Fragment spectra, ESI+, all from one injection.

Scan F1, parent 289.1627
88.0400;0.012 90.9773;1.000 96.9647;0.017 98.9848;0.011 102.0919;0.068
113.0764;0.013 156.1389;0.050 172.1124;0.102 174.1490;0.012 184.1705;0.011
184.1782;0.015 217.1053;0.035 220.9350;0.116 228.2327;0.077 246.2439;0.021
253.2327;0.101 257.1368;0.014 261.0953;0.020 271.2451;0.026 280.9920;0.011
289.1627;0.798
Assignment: Tentative composition C12H26NaO6+. Another ion of the same compound would help confirm this. Much of the strong signal is not assigned to this ion. The spectrum may be mixed. Retention 54 s. Energy setting: 27.5.

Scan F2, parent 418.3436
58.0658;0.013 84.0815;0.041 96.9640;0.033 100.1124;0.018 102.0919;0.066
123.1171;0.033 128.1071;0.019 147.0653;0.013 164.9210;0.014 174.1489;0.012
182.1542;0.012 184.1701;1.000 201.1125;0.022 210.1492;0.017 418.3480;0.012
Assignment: Tentative composition C25H44N3O2+. Estimated probability 0.64. Retention 53 s. Energy setting: 27.5.
Fragment ions: 418.3480 C25H44N3O2+ precursor | 184.1701 C11H22NO+ | 102.0919 C5H12NO+ | 84.0815 C5H10N+

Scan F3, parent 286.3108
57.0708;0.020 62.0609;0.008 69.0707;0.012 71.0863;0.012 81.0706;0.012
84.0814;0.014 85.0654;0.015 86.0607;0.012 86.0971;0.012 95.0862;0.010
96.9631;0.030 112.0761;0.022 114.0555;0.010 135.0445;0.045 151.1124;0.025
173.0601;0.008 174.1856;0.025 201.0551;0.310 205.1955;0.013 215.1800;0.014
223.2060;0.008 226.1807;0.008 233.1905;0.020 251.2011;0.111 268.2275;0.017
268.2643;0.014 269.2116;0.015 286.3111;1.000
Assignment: Tentative composition C18H40NO+. The call may need more than this one scan. Retention 80 s. Energy setting: 27.5.

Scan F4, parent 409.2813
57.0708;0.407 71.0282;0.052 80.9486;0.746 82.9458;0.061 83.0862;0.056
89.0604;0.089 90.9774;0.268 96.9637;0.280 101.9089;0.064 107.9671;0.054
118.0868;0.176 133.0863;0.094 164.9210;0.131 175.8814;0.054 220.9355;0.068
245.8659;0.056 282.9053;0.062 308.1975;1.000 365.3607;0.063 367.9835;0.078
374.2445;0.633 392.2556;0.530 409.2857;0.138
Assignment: Tentative composition C21H37N4O4+. Another ion of the same compound would help confirm this. Estimated probability 0.74. Retention 81 s. Energy setting: 27.5.
Fragment ions: 409.2857 C21H37N4O4+ precursor | 392.2556 C21H34N3O4+ | 374.2445 C21H32N3O3+ | 308.1975 C16H26N3O3+ | 118.0868 C5H12NO2+ | 83.0862 C6H11+ | 57.0708 C4H9+

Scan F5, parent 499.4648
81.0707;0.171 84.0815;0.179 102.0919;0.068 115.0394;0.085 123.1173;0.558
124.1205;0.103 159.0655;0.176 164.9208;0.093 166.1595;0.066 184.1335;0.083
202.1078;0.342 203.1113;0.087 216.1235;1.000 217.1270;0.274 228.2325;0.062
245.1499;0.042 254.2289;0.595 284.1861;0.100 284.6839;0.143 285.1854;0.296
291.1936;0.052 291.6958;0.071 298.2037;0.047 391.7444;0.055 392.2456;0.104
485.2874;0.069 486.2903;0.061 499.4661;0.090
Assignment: By mass alone: 166.1595 C11H20N+, 159.0655 C7H11O4+, 123.1173 C9H15+, 115.0394 C5H7O3+, 102.0919 C5H12NO+, 84.0815 C5H10N+, 81.0707 C6H9+. Commonly read as 84.0815 (lysine or pipecolate immonium), though other structures fit. The spectrum may be mixed. Retention 60 s. Energy setting: 27.5.

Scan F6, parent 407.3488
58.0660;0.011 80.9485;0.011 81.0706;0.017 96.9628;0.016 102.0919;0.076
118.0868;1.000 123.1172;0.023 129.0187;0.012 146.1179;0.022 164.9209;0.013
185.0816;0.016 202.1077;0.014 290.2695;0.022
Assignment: Formula candidates: C21H47N2O5+ (83% of fragment height). By mass alone: 118.0868 C5H12NO2+, 102.0919 C5H12NO+. Retention 78 s. Energy setting: 27.5.

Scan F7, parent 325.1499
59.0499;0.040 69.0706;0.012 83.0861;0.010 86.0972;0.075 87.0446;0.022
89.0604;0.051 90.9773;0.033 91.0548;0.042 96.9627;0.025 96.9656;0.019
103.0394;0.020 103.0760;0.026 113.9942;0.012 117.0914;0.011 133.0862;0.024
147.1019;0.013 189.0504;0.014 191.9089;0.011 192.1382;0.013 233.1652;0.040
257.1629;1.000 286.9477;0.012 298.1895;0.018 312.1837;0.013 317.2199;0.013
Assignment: By mass alone: 89.0604 C4H9O2+, 86.0972 C5H12N+. Retention 51 s. Energy setting: 27.5.

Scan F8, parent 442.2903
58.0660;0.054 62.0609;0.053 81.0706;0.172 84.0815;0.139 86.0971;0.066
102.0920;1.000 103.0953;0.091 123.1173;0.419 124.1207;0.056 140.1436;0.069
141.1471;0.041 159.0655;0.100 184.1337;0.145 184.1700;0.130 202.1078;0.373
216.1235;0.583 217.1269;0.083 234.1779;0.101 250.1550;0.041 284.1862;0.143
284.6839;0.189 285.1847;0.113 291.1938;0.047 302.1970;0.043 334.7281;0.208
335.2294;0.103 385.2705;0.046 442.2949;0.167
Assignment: By mass alone: 159.0655 C7H11O4+, 140.1436 C9H18N+, 123.1173 C9H15+, 102.0920 C5H12NO+, 86.0971 C5H12N+, 84.0815 C5H10N+, 81.0706 C6H9+. Retention 52 s. Energy setting: 27.5.

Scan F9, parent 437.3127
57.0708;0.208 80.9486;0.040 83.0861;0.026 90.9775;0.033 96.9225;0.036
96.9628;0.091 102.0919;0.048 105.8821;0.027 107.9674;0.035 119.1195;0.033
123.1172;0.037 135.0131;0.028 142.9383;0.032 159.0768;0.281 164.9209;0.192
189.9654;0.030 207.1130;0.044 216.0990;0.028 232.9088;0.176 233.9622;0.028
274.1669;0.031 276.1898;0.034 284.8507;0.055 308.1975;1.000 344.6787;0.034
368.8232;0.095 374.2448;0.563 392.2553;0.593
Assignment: Formula candidates: C23H41N4O4+ (51% of fragment height). Mass differences fit C2H7N to 392.2553. By mass alone: 159.0768 C6H11N2O3+. Retention 81 s. Energy setting: 27.5.

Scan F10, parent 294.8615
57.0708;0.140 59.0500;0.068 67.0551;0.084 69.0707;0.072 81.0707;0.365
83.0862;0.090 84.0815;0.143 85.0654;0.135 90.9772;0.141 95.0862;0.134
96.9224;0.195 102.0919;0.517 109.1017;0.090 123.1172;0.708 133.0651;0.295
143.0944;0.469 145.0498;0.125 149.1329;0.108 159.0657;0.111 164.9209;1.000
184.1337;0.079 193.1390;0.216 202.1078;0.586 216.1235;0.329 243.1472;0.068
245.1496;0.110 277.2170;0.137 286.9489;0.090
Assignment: By mass alone: 85.0654 C5H9O+, 84.0815 C5H10N+, 83.0862 C6H11+, 81.0707 C6H9+. Retention 73 s. Energy setting: 27.5.

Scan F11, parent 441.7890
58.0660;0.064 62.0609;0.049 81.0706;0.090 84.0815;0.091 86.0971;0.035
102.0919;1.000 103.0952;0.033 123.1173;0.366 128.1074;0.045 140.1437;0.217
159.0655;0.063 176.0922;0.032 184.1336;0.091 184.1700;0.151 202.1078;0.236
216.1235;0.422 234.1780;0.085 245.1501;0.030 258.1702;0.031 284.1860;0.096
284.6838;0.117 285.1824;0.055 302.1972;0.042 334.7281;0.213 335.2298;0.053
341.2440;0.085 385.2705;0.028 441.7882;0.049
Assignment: Reads as multiply charged ion. Another ion of the same compound would help confirm this. Estimated probability 0.90. The spectrum may be mixed. Retention 52 s. Energy setting: 27.5.

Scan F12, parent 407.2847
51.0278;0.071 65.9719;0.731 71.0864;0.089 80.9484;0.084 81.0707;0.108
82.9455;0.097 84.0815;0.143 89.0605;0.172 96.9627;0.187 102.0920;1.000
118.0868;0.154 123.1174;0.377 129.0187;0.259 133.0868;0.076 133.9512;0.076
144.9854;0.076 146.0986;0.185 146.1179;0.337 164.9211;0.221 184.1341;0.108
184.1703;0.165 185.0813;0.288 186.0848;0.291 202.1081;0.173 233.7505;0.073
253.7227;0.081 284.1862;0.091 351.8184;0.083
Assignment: Composition C20H40NO7+; not identified further. What was isolated is the M+1 isotope of that ion. Estimated probability 0.97. Retention 98 s. Energy setting: 27.5.

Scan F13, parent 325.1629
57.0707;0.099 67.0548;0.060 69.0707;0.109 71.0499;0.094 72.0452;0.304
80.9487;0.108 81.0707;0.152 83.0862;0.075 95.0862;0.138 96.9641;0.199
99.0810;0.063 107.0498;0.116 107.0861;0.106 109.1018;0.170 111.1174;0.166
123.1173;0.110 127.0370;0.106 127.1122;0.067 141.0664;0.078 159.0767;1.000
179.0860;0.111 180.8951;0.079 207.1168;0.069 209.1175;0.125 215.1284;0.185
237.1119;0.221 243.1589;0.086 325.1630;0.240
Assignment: Composition C15H26NaO6+; not identified further. Retention 90 s. Energy setting: 27.5.

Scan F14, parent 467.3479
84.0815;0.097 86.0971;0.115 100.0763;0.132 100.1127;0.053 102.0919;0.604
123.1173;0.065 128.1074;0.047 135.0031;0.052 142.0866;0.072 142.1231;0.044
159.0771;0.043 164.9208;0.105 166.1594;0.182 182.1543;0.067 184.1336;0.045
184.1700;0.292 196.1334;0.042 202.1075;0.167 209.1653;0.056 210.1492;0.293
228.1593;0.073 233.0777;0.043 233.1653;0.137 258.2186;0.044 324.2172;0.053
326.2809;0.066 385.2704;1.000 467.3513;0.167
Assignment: Formula candidates: C26H47N2O5+ (86% of fragment height). By mass alone: 166.1594 C11H20N+, 142.0866 C7H12NO2+, 123.1173 C9H15+, 102.0919 C5H12NO+, 100.1127 C6H14N+, 100.0763 C5H10NO+, 86.0971 C5H12N+, 84.0815 C5H10N+. Retention 53 s. Energy setting: 27.5.

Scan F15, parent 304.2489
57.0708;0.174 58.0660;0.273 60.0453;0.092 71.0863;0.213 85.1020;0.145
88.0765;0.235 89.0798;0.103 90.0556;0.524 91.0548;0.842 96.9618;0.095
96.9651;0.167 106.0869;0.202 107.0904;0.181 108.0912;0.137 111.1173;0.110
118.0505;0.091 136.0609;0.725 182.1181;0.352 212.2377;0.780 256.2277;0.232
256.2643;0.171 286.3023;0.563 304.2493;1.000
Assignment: Tentative composition C16H34NO4+. Estimated probability 0.76. The spectrum may be mixed. Retention 98 s. Energy setting: 27.5.
Fragment ions: 304.2493 C16H34NO4+ precursor | 256.2277 C15H30NO2+ | 212.2377 C14H30N+ | 136.0609 C4H10NO4+ | 118.0505 C4H8NO3+ | 111.1173 C8H15+ | 106.0869 C4H12NO2+ | 91.0548 C7H7+ | 90.0556 C3H8NO2+ | 88.0765 C4H10NO+ | 85.1020 C6H13+ | 71.0863 C5H11+ | 60.0453 C2H6NO+ | 58.0660 C3H8N+ | 57.0708 C4H9+

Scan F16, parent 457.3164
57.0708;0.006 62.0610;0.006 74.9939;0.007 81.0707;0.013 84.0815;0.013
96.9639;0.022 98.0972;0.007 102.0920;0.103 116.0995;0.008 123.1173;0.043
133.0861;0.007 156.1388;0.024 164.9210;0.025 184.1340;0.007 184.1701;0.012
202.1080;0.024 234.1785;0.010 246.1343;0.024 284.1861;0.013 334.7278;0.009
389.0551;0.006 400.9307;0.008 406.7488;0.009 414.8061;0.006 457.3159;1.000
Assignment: By mass alone: 156.1388 C9H18NO+, 133.0861 C6H13O3+, 123.1173 C9H15+, 102.0920 C5H12NO+, 98.0972 C6H12N+, 84.0815 C5H10N+, 81.0707 C6H9+. Retention 56 s. Energy setting: 27.5.

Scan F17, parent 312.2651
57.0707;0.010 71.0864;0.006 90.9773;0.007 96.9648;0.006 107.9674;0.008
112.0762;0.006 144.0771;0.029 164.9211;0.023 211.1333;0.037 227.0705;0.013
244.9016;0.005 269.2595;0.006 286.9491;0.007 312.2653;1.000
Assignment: Mass differences fit HNCO to 269.2595. By mass alone: 144.0771 C5H10N3O2+, 112.0762 C6H10NO+. Retention 97 s. Energy setting: 27.5.

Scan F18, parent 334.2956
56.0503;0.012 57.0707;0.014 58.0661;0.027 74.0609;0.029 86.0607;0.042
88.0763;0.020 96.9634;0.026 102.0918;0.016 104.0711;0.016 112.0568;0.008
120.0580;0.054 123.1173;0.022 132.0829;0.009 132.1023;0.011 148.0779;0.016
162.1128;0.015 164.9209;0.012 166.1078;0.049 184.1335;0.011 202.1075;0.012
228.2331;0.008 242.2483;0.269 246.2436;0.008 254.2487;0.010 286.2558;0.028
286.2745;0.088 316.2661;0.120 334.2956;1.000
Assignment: Likely formula C18H39NO4 ([M+H]+, ion C18H40NO4+). Estimated probability 0.89. Retention 76 s. Energy setting: 27.5.
Fragment ions: 334.2956 C18H40NO4+ precursor | 286.2745 C17H36NO2+ | 242.2483 C15H32NO+ | 166.1078 C6H16NO4+ | 162.1128 C7H16NO3+ | 132.1023 C6H14NO2+ | 123.1173 C9H15+ | 104.0711 C4H10NO2+ | 102.0918 C5H12NO+ | 88.0763 C4H10NO+ | 86.0607 C4H8NO+ | 74.0609 C3H8NO+ | 58.0661 C3H8N+ | 57.0707 C4H9+ | 56.0503 C3H6N+
Ranked candidates for C18H39NO4 [M+H]+: CCCCCCCCCCCC[N+]([O-])(CCO)CCOCCO (in silico) 12% | 3-[2,3-dihydroxypropyl(dodecyl)amino]propane-1,2-diol, CCCCCCCCCCCCN(CC(O)CO)CC(O)CO 11% | other 77%

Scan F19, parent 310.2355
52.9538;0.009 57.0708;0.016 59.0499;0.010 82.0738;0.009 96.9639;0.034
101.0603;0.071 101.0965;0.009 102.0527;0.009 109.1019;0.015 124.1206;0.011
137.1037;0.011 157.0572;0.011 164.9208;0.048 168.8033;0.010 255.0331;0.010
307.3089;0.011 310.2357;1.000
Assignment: Composition C16H33NNaO3+; not identified further. Another ion of the same compound would help confirm this. Retention 102 s. Energy setting: 27.5.

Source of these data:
Source: Homo sapiens
MS platform: Thermo Q Exactive Orbitrap
This injection: extract: acetonitrile phase (polar lipids); material: adipose tissue; clinical group: healthy; sample source: Gluteal WAT; chromatography: Reversed phase; Thermo Accucore C18 (150 x 2.1mm,2.6um); extraction phase: ACN
Study: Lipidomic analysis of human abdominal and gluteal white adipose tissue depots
